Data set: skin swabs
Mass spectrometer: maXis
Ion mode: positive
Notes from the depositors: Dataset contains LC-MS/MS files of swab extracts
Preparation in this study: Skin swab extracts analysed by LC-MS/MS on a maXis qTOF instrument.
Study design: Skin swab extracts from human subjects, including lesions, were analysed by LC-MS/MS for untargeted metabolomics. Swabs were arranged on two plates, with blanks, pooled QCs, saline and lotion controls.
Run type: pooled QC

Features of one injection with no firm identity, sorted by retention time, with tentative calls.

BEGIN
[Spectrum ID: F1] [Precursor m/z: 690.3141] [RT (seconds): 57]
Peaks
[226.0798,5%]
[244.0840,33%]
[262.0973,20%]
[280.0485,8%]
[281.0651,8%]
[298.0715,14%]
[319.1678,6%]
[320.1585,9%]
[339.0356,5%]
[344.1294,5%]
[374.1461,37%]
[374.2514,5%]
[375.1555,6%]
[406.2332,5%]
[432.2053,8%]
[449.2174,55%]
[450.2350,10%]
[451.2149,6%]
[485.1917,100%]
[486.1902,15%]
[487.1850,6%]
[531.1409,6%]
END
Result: Formula candidates: C35H48NO13+ (score 0.10, explains 100%).

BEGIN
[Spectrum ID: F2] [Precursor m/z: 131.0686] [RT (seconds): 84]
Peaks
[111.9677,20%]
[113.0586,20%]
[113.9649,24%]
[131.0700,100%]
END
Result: Likely formula C6H10O3 ([M+H]+, ion C6H11O3+).

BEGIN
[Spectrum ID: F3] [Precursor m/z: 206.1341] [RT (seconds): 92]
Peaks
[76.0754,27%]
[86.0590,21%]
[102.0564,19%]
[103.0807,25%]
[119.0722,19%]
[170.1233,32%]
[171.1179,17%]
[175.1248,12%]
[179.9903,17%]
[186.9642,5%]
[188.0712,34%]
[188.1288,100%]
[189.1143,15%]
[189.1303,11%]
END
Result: Low-mass fragments fit 76.0754 C3H10NO+.

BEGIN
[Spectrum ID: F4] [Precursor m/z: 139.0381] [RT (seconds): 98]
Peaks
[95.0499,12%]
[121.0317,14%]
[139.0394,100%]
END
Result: The ion is C7H7O3+. A better scan would help confirm this.

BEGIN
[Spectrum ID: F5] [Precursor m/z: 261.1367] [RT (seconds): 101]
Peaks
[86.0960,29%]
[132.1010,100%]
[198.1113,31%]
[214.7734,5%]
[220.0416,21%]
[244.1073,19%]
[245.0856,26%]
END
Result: Low-mass fragments fit 86.0960 C5H12N+. Formula candidates: C13H17N4O2+ (score 0.44, explains 68%); C10H21N4O2S+ (score 0.15, explains 56%).

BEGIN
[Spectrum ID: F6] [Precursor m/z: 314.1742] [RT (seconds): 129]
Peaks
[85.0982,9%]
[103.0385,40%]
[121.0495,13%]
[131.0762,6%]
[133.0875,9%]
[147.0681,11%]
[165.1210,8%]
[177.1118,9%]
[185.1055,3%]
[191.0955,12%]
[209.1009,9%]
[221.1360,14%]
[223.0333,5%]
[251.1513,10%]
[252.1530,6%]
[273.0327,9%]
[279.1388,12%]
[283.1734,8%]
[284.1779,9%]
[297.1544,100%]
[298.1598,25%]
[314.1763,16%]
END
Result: The ion is C19H24NO3+. A better scan would help confirm this. Much of the strong signal is not assigned to this ion.

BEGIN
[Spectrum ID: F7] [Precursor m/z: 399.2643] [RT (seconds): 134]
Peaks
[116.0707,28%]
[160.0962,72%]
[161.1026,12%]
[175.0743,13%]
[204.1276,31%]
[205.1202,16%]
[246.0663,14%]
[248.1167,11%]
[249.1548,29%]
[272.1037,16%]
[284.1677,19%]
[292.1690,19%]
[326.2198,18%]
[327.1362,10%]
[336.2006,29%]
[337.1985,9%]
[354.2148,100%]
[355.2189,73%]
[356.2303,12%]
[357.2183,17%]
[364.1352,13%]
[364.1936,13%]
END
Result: Precursor loses C3H6 to 357.2183. Low-mass fragments fit 116.0707 C5H10NO2+.

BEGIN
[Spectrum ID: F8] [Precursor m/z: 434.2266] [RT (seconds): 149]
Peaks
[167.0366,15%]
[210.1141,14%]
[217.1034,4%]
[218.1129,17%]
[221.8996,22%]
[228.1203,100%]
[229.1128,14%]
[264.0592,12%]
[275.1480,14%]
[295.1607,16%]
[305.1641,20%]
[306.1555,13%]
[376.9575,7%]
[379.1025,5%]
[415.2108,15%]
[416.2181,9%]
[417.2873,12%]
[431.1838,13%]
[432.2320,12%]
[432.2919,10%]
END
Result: Formula candidates: C18H38NNaO7P+ (score 0.55, explains 70%). Top candidate: [M+Na]+ of C18H38NO7P. Under C18H38NNaO7P+: main product ions: 416.2181 C18H36NNaO6P+, 264.0592 C7H16NNaO6P+.

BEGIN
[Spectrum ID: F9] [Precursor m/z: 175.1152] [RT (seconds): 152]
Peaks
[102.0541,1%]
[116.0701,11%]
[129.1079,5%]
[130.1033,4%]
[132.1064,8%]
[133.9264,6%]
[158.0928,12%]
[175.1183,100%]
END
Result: Ion formula probably C8H16NO3+. What was isolated is the M+1 isotope of that ion. Estimated probability 0.52.

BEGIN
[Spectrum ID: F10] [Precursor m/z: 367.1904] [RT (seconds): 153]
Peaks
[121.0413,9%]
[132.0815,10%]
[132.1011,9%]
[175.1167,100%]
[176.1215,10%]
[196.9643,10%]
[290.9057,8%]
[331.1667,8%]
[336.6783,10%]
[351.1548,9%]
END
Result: Formula candidates: C15H31N2O6S+ (score 0.12, explains 84%).

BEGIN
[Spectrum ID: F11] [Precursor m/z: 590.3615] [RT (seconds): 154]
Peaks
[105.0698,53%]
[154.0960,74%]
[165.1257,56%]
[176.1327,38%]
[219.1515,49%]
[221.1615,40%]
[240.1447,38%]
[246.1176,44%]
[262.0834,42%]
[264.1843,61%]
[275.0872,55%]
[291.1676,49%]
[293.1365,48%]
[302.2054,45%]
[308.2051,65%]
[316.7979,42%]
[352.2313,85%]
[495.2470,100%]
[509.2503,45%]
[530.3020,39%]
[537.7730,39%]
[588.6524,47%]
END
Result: Formula candidates: C32H52N3O5S+ (score 0.10, explains 75%).

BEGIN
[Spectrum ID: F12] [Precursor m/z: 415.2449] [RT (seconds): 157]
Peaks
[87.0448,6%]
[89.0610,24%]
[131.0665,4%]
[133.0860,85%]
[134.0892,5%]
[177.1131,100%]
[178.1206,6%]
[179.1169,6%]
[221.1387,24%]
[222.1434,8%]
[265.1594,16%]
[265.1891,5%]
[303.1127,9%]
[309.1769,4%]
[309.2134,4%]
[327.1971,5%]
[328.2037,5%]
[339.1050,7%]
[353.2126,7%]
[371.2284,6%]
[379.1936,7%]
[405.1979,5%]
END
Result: Low-mass fragments fit 89.0610 C4H9O2+, 87.0448 C4H7O2+.

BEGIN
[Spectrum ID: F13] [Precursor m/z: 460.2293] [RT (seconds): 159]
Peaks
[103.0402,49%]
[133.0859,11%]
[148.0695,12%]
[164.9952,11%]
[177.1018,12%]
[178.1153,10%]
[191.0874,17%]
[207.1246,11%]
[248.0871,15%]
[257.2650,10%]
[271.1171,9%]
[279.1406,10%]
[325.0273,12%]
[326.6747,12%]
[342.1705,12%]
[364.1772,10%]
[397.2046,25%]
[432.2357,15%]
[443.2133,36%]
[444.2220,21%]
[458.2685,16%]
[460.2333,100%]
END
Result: Precursor loses CO to 432.2357.

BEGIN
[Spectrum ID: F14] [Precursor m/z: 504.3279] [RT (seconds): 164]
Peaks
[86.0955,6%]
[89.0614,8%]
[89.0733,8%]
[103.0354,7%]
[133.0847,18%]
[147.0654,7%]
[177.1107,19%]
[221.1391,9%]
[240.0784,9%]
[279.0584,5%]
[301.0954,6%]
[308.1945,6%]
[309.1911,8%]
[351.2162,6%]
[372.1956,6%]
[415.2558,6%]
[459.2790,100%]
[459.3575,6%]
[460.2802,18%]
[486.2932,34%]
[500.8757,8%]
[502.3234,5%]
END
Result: Low-mass fragments fit 89.0614 C4H9O2+, 86.0955 C5H12N+. Formula candidates: C29H46NO6+ (score 0.11, explains 77%).

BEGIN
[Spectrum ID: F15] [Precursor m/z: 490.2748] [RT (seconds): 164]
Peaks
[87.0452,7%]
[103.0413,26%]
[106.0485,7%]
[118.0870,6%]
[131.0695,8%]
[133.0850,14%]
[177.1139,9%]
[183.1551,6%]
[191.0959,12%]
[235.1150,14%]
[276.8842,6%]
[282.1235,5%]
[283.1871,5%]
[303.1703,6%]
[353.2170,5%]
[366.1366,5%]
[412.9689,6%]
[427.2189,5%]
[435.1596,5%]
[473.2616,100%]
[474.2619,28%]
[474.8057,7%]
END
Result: Low-mass fragments fit 118.0870 C5H12NO2+, 106.0485 C3H8NO3+, 87.0452 C4H7O2+.

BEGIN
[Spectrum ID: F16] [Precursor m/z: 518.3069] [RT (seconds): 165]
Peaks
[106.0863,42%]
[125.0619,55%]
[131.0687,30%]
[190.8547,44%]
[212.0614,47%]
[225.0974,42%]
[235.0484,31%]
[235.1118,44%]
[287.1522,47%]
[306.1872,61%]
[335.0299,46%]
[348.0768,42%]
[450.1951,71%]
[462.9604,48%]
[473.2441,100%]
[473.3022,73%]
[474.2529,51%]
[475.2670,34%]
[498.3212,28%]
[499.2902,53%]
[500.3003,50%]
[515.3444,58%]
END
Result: Precursor loses H2O to 500.3003. Low-mass fragments fit 106.0863 C4H12NO2+.

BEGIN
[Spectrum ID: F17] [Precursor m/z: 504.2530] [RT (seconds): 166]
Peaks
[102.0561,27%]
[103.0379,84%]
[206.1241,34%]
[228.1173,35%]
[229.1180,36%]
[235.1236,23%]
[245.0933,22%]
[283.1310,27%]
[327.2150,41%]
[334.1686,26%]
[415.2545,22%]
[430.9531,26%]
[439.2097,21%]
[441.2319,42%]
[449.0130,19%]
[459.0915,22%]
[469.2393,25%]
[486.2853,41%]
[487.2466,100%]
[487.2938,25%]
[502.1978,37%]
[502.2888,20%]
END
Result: Low-mass fragments fit 103.0379 C4H7O3+, 102.0561 C4H8NO2+.

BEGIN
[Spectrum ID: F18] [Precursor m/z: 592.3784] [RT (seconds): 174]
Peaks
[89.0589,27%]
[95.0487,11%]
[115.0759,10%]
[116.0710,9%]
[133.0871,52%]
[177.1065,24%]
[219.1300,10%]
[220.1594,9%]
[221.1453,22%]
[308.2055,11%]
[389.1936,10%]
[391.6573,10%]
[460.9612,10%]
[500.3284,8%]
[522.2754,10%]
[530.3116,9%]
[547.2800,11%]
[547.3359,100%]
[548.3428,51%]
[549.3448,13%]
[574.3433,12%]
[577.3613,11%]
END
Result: Low-mass fragments fit 116.0710 C5H10NO2+, 89.0589 C4H9O2+.

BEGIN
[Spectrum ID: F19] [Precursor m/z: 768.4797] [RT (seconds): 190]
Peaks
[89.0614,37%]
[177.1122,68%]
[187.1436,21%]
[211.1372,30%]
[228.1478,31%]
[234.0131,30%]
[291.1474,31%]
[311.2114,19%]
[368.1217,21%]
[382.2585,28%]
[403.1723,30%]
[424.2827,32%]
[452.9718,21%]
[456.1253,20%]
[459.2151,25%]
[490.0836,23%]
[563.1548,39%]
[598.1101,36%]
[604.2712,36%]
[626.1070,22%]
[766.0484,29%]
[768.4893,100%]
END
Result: Low-mass fragments fit 89.0614 C4H9O2+.

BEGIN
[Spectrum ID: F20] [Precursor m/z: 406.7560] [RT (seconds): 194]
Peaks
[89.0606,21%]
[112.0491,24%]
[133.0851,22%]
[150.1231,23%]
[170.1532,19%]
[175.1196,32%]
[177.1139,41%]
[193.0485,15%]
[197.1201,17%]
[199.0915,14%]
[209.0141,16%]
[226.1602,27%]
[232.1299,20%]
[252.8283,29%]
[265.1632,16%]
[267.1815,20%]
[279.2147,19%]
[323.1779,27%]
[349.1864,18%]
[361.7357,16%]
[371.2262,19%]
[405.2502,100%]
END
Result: Precursor loses CH3NO to 361.7357. Low-mass fragments fit 89.0606 C4H9O2+.

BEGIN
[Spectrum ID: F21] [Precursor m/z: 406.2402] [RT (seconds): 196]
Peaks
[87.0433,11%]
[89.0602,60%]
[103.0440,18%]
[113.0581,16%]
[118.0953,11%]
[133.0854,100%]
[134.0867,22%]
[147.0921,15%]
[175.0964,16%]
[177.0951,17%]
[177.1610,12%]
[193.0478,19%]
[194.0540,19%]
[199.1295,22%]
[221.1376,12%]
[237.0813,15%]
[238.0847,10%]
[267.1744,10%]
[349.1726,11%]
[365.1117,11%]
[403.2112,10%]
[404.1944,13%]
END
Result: Low-mass fragments fit 89.0602 C4H9O2+, 87.0433 C4H7O2+.

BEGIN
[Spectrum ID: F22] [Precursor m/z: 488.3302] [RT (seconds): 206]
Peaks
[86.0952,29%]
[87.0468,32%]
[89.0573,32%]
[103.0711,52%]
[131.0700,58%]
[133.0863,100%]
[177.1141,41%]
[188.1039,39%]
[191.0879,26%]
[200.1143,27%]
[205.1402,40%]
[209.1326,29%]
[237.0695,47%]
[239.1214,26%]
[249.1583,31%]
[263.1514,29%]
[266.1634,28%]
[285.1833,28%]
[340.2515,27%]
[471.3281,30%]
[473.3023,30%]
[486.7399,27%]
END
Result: Low-mass fragments fit 86.0952 C5H12N+.
